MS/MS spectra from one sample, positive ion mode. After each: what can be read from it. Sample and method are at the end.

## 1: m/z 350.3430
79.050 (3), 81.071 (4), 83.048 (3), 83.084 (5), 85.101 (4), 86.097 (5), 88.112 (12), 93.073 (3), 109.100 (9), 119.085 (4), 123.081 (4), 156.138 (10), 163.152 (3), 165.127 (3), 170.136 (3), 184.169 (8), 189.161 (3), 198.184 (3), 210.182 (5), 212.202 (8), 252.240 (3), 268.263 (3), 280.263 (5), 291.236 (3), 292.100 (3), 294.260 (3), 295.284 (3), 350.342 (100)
Tentatively amylamine-C18:2, CCCCCC=CCC=CCCCCCCCC(=O)NCCCCC or a related isomer (C23H43NO, [M+H]+). RT 7.8 min.

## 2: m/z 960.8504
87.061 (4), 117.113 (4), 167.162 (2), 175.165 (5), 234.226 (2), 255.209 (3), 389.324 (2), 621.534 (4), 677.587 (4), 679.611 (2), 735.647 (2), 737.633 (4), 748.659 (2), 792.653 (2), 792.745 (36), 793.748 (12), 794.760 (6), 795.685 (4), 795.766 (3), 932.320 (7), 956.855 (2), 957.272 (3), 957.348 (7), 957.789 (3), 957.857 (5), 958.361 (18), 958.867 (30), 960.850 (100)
Small ions: 117.113 C4H13N4+. RT 9.7 min.

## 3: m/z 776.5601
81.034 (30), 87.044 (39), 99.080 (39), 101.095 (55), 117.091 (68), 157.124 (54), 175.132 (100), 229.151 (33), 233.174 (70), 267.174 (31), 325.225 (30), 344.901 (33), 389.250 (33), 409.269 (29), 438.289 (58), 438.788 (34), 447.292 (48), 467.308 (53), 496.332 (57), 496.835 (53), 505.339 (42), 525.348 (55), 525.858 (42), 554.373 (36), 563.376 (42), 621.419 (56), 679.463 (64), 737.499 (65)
Small ions: 117.091 C6H13O2+, 87.044 C4H7O2+, 81.034 C5H5O+. RT 9.8 min.

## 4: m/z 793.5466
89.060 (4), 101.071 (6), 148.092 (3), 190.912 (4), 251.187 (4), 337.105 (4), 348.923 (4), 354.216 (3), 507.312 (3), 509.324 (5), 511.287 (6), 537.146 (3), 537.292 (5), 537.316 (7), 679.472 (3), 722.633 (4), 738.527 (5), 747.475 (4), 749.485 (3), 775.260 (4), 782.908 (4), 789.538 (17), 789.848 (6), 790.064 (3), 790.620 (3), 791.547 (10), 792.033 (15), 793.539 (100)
Small ions: 101.071 C4H9N2O+, 89.060 C4H9O2+. Commonly read as 89.060 (polyethylene glycol unit), though other structures fit. RT 9.9 min.

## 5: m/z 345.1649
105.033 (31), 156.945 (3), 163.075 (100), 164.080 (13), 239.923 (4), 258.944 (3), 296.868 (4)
Tentative formulas, best first: C15H25N2O7+ 0.14. RT 11.8 min.

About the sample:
Source: Homo sapiens
Acquired on: maXis
Preparation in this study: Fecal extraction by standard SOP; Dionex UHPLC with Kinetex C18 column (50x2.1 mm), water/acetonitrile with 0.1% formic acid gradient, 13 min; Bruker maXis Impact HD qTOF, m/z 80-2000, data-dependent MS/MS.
Sample: material: feces
Dataset: Danone fermentation study
